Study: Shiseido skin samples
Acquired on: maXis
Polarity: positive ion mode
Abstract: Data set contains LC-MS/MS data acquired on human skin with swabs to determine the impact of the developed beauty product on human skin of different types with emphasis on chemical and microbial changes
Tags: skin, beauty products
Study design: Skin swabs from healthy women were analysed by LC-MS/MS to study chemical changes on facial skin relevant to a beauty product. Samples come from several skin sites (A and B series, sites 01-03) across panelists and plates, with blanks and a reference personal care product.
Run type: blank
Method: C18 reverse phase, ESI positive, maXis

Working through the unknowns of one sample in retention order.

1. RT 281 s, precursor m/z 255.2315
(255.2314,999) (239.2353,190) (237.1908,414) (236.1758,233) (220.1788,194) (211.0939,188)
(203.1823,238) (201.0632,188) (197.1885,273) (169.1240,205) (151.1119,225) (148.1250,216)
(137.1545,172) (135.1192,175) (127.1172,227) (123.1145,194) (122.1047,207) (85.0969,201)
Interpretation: Ion formula probably C16H31O2+. A better scan would help confirm this.

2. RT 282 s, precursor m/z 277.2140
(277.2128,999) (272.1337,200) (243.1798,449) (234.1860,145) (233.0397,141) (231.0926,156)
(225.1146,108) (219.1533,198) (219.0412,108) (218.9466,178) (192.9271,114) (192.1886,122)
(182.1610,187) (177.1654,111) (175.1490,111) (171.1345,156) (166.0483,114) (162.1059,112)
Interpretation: Ion formula probably C16H30NaO2+. Another ion of the same compound would help confirm this.

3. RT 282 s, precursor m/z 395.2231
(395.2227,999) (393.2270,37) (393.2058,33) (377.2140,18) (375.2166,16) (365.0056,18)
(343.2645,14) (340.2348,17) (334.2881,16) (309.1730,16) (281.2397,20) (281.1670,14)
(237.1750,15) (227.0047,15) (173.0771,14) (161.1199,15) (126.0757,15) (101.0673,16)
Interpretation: Precursor loses H2O to 377.2140, HF to 375.2166.

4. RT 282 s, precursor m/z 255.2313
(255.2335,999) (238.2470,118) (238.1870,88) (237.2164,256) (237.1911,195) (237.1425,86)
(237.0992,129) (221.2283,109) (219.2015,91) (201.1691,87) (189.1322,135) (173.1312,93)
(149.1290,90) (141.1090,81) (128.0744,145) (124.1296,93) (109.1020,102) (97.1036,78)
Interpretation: Ion formula probably C16H31O2+.

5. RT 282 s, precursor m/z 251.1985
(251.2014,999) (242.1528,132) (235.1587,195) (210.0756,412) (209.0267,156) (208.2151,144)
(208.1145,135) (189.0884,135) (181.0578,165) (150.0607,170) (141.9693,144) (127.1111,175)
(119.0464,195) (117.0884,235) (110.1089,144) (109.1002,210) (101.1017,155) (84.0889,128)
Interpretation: Unassigned.

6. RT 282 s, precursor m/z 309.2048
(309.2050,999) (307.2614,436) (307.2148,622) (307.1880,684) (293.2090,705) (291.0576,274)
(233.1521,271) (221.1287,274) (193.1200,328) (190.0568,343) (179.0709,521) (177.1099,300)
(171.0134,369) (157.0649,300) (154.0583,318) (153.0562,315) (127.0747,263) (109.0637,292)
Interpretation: Ion formula probably C16H30NaO4+. Another ion of the same compound would help confirm this.

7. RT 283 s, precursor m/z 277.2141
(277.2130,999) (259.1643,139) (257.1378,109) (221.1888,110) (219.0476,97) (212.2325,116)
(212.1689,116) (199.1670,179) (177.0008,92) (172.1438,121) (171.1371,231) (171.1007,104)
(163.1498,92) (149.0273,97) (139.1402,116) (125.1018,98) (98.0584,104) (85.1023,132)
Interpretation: Ion formula probably C16H30NaO2+. Another ion of the same compound would help confirm this.

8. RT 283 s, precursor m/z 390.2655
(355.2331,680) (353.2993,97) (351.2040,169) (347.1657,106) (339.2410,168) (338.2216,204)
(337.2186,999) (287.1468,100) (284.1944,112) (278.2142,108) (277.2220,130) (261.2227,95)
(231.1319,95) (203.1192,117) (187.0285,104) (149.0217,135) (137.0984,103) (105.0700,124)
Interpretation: Ion formula probably C23H36NO4+. Confidence 0.69.
Assigned peaks: 105.0700 = C8H9+ | 149.0217 = C8H5O3+ | 261.2227 = C18H29O+ (C5H7NO3 lost) | 278.2142 = C17H28NO2+ (C6H8O2 lost) | 337.2186 = C23H29O2+ (2 H2O + NH3 lost)
Possible structures for C23H32O4 [M+NH4]+ (probability): Carda-5,20(22)-dienolide, 3,14-dihydroxy-, (3beta,9xi)-, CC12CCC(O)CC1=CCC1C2CCC2(C)C(C3=CC(=O)OC3)CCC12O, p=13% | Canarigenin, CC12CCC(O)C=C1CCC1C2CCC2(C)C(C3=CC(=O)OC3)CCC12O, p=9% | Adynerigenine, CC12CCC(O)CC1CCC13OC14CCC(C1=CC(=O)OC1)C4(C)CCC23, p=4% | none of these, p=74%

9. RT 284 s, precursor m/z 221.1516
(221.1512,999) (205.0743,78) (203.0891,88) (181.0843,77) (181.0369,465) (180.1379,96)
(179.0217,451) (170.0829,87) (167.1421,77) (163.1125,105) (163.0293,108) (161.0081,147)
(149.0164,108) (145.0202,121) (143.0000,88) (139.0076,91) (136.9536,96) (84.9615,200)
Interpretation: Ion formula probably C14H21O2+. Possibly formed in the source. Some main peaks are unassigned, so the spectrum may be mixed.

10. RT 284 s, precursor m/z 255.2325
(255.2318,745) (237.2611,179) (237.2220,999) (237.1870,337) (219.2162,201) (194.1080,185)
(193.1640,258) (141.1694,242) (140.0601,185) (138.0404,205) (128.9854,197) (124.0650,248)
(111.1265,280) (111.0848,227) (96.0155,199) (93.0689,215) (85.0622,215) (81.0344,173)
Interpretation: Ion formula probably C16H31O2+. Some main peaks are unassigned, so the spectrum may be mixed.

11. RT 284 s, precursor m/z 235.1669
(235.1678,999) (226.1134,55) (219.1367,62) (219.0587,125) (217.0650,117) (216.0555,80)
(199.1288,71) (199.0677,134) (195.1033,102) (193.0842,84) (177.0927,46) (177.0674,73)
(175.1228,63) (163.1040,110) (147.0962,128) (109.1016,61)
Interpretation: The ion is C13H24NaO2+. Another ion of the same compound would help confirm this.

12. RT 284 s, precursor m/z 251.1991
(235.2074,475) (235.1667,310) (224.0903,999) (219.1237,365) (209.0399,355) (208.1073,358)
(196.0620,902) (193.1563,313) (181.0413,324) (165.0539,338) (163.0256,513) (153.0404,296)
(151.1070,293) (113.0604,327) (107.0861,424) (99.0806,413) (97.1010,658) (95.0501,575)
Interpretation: By mass alone: 107.0861 C8H11+, 97.1010 C7H13+.

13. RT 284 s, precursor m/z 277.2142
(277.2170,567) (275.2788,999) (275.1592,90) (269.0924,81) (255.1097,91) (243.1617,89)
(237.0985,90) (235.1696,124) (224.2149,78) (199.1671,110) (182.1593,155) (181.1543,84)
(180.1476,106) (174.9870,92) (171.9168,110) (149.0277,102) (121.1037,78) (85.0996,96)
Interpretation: Ion formula probably C16H30NaO2+. Another ion of the same compound would help confirm this.

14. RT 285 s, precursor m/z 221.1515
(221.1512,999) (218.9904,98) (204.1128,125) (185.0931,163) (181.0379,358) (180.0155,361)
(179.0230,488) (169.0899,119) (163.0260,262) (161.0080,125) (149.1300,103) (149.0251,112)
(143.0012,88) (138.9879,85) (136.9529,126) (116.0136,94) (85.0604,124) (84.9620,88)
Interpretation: Ion formula probably C14H21O2+. Possibly formed in the source. Some main peaks are unassigned, so the spectrum may be mixed.

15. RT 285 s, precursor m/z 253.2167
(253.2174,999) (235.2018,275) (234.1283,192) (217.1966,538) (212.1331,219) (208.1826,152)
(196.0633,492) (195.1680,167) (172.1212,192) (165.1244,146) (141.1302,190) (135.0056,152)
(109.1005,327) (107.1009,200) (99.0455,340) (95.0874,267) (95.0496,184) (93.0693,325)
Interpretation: Ion formula probably C16H29O2+.

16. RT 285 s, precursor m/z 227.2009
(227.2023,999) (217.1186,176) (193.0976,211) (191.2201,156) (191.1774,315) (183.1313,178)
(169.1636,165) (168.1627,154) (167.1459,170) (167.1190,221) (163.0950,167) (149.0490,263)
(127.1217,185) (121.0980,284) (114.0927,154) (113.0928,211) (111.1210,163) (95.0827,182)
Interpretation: The ion is C14H27O2+. A better scan would help confirm this. Some main peaks are unassigned, so the spectrum may be mixed.

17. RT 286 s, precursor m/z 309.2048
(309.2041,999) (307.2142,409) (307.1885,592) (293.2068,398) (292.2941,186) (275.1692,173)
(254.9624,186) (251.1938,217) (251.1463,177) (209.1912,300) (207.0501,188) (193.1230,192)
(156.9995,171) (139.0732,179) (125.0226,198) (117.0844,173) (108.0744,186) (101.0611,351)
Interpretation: Ion formula probably C16H30NaO4+. Another ion of the same compound would help confirm this.

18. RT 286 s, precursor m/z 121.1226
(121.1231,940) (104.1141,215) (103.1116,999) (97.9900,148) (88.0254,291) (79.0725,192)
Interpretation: Precursor loses H2O to 103.1116. By mass alone: 103.1116 C6H15O+.

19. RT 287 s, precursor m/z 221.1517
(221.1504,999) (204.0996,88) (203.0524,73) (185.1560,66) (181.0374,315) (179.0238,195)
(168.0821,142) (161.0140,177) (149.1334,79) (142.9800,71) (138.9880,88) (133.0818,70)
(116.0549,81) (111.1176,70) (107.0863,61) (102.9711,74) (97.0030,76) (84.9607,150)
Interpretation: By mass alone: 149.1334 C11H17+, 111.1176 C8H15+, 107.0863 C8H11+.

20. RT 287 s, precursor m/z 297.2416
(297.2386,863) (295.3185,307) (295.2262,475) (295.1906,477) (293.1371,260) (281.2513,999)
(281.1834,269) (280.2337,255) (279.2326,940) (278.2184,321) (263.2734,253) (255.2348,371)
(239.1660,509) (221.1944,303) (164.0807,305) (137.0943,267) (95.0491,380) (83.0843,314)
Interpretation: Precursor loses H2O to 279.2326. By mass alone: 83.0843 C6H11+.

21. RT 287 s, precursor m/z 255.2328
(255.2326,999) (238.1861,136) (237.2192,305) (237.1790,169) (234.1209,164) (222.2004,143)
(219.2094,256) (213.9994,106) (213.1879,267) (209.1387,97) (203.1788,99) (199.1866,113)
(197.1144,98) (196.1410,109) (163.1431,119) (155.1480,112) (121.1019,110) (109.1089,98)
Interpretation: Ion formula probably C16H31O2+.

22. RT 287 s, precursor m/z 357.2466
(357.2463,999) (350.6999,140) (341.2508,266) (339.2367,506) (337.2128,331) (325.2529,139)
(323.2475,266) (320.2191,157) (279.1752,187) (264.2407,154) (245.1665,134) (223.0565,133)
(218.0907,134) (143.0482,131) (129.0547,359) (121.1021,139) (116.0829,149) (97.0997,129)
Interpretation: Precursor loses H2O to 339.2367. By mass alone: 121.1021 C9H13+, 97.0997 C7H13+.

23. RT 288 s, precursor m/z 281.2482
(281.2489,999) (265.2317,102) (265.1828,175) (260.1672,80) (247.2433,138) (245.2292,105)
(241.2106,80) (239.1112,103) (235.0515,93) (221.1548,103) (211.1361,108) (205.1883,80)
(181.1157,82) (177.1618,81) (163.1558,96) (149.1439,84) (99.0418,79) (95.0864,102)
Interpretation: The ion is C18H33O2+. A better scan would help confirm this.

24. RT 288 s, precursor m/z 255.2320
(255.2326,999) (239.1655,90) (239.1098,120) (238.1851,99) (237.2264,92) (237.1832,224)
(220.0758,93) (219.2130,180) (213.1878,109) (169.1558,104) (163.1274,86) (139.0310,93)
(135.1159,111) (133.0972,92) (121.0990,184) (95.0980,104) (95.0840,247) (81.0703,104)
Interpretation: Ion formula probably C16H31O2+.

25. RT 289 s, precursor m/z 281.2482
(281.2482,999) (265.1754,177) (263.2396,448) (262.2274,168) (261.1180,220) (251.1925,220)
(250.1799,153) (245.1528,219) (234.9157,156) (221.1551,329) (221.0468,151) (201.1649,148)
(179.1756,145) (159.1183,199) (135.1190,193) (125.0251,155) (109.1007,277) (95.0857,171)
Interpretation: The ion is C18H33O2+. Some main peaks are unassigned, so the spectrum may be mixed.
